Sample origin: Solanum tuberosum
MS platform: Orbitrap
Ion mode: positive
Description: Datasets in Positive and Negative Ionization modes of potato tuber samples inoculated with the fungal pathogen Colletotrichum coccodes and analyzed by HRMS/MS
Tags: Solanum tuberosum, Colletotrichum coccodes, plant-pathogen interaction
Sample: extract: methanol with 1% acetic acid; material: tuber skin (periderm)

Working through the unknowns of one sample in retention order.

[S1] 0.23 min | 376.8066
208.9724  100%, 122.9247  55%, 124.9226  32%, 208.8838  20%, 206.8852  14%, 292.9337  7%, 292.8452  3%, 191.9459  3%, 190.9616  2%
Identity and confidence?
Reads as inorganic or metal-containing ion.

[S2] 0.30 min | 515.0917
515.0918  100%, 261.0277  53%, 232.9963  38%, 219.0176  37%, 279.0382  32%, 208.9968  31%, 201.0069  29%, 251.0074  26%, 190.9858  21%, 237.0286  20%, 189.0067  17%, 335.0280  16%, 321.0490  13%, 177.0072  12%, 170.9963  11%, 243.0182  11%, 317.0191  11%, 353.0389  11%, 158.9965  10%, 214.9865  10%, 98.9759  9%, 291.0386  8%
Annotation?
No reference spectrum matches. Ranked ion formulas (unconfirmed): C17H24ClN2O14+ (score 0.19, explains 97%). Precursor loses C6H10O5 to 353.0389, C6H12O6 to 335.0280, C12H20O10 to 190.9858.

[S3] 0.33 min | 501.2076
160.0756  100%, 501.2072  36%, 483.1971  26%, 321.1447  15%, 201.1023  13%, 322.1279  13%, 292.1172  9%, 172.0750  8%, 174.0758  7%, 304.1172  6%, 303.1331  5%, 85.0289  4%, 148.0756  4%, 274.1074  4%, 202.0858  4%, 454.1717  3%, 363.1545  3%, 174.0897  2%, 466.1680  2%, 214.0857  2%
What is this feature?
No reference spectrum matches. Ranked ion formulas (unconfirmed): C22H33N2O11+ (score 0.85, explains 92%). Top candidate: [M+H]+ of C22H32N2O11. Assuming C22H33N2O11+: fragments: 483.1971 C22H31N2O10+, 321.1447 C16H21N2O5+, 160.0756 C10H10NO+. Precursor loses H2O to 483.1971, C6H12O6 to 321.1447.

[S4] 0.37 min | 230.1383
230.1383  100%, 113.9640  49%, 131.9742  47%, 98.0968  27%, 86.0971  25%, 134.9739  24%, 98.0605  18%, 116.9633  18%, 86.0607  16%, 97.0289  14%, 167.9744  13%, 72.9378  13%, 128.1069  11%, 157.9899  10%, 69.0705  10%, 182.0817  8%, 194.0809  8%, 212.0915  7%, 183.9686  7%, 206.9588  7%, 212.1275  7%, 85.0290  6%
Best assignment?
Assigned ions: 98.0968 C6H12N+, 86.0971 C5H12N+. Ion formula probably C11H20NO4+.

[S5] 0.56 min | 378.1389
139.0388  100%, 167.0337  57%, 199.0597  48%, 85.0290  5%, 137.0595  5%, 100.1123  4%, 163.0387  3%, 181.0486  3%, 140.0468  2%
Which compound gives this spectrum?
Fragment formulas: 199.0597 C9H11O5+, 167.0337 C8H7O4+, 139.0388 C7H7O3+, 85.0290 C4H5O2+. C15H24NO10+; most likely C15H20O10 as [M+NH4]+. No structure assigned.

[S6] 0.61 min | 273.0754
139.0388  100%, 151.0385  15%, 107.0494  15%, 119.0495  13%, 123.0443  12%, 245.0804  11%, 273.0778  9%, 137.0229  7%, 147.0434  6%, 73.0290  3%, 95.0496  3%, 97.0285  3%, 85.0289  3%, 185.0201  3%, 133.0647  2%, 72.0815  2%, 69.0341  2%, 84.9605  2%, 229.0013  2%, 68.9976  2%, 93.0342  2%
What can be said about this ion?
Fragment formulas: 151.0385 C8H7O3+, 139.0388 C7H7O3+, 107.0494 C7H7O+. C15H13O5+; most likely C15H12O5 as [M+H]+. No structure assigned.

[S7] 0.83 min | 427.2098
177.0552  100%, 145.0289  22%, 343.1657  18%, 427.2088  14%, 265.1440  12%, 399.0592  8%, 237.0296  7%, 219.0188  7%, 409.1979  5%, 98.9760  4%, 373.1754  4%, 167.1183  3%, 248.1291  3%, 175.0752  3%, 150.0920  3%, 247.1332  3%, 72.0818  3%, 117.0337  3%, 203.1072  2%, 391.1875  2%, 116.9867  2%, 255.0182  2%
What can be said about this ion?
Main product ions: 343.1657 C19H23N2O4+, 177.0552 C10H9O3+, 145.0289 C9H5O2+. C20H31N2O8+; most likely C20H30N2O8 as [M+H]+. No structure assigned. Class: Cinnamic acids and derivatives.
Candidates for C20H30N2O8 [M+H]+, with the chance of each: 21% COc1cc(C=CC(=O)NCCCCNCC(=O)C(O)C(O)C(O)CO)ccc1O (in silico); 79% none of these

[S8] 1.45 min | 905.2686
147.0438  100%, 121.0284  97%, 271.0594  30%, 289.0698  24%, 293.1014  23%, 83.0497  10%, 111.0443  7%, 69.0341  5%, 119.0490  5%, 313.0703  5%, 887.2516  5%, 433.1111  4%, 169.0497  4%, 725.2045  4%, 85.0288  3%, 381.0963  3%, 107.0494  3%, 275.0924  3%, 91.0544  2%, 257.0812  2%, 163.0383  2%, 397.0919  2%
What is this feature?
Fragments: 293.1014 C15H17O6+, 271.0594 C15H11O5+, 147.0438 C9H7O2+, 121.0284 C7H5O2+, 111.0443 C6H7O2+, 83.0497 C5H7O+. C42H49O22+; most likely C42H48O22 as [M+H]+. No structure assigned.
Candidates for C42H48O22 [M+H]+, with the chance of each: 13% CC1OC(OCC2OC(OC3=C(c4ccc(O)c(O)c4)OC4=CC(O)C=C(OC5OC(CO)C(O)C(O)C5O)C4=C3)C(O)C(O)C2O)C(O)C(O)C1OC(=O)C=Cc1ccc(O)cc1 (in silico); 87% none of these

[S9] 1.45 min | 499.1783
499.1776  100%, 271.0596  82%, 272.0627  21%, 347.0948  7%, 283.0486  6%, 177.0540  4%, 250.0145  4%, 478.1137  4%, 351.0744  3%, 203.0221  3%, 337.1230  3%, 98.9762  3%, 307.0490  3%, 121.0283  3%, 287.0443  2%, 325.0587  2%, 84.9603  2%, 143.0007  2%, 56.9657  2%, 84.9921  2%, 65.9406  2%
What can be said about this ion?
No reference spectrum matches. Ranked ion formulas (unconfirmed): C21H32N4O6PS+ (score 0.08, explains 82%).

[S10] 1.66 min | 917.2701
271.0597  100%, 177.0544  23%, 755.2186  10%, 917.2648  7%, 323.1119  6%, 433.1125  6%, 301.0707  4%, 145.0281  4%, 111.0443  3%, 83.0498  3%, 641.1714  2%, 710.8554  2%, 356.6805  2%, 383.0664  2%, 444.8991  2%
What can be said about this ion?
Main product ions: 755.2186 C37H39O17+, 433.1125 C21H21O10+, 323.1119 C16H19O7+, 301.0707 C16H13O6+, 271.0597 C15H11O5+, 177.0544 C10H9O3+. Tentatively Pelargonidin 3-(4'''-feruloylrutinoside)-5-glucoside, COc1cc(C=CC(=O)OC2C(C)OC(OCC3OC(Oc4cc5c(OC6OC(CO)C(O)C(O)C6O)cc(O)cc5[o+]c4-c4ccc(O)cc4)C(O)C(O)C3O)C(O)C2O)ccc1O or a related isomer (C43H49O22, [M]+). Class: Flavonoids.
Candidates for C43H49O22 [M]+, with the chance of each: 14% Pelargonidin 3-(4'''-feruloylrutinoside)-5-glucoside, COc1cc(C=CC(=O)OC2C(C)OC(OCC3OC(Oc4cc5c(OC6OC(CO)C(O)C(O)C6O)cc(O)cc5[o+]c4-c4ccc(O)cc4)C(O)C(O)C3O)C(O)C2O)ccc1O; 86% none of these

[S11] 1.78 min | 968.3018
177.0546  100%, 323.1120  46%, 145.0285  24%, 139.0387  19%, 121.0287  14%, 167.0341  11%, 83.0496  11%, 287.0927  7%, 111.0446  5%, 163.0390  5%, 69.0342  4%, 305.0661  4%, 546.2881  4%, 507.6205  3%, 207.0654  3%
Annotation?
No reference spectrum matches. No confident formula. Small ions: 111.0446 C6H7O2+, 83.0496 C5H7O+.

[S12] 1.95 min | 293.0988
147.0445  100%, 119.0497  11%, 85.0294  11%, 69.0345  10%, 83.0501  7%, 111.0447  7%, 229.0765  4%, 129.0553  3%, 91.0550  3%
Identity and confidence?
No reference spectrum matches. Ranked ion formulas (unconfirmed): C11H21N2O3S2+ (score 0.12, explains 56%). Small ions: 111.0447 C6H7O2+.

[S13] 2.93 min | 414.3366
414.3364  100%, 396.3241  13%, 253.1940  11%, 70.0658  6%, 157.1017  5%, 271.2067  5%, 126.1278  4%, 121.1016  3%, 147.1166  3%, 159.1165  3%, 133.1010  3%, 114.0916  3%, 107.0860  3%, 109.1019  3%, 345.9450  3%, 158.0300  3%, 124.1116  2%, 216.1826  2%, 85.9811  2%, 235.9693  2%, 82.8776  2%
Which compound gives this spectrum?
Fragment formulas: 271.2067 C19H27O+, 157.1017 C12H13+, 70.0658 C4H8N+. [M+H]+ of C27H43NO2; best candidate, uncertain: Solasodine, CC1CCC2(NC1)OC1CC3C4CC=C5CC(O)CCC5(C)C4CCC3(C)C1C2C. Class: Steroids and steroid derivatives.
Candidates for C27H43NO2 [M+H]+, with the chance of each: 58% Solasodine, CC1CCC2(NC1)OC1CC3C4CC=C5CC(O)CCC5(C)C4CCC3(C)C1C2C; 5% CC1=C(CCC(C)CN)OC2CC3C4CC=C5CC(O)CCC5(C)C4CCC3(C)C12; 4% CC1CCC2(NC1)OC1CC3C4CCC5CCC=C(O)C5(C)C4CCC3(C)C1C2C; 33% none of these

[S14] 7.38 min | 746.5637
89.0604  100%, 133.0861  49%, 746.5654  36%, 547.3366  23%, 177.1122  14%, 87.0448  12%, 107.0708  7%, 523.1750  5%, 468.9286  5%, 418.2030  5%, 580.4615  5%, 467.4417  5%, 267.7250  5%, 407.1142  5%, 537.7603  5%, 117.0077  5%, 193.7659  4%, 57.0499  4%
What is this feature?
Ion formula probably C37H80NO13+. Class: Organooxygen compounds.
Candidates for C37H76O13 [M+NH4]+, with the chance of each: 16% CCCCCCCCCCCCCOCCOCCOCCOCCOCCOCCOCCOCCOCCOCCOCCOCCO; 6% CCCCCCCCCCCC(C)OCCOCCOCCOCCOCCOCCOCCOCCOCCOCCOCCOCCO (in silico); 78% none of these

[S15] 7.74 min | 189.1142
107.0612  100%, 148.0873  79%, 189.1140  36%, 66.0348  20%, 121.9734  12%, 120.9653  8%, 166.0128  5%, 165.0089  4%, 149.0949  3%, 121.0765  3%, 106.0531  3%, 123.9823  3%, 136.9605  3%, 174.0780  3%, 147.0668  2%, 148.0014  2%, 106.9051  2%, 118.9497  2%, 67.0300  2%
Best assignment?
The ion is C10H13N4+. A better scan would help confirm this.

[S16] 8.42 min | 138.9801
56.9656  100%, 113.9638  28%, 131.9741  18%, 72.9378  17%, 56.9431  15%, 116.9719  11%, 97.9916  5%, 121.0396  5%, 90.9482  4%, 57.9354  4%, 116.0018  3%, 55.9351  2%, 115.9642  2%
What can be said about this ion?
Reads as inorganic or metal-containing ion.
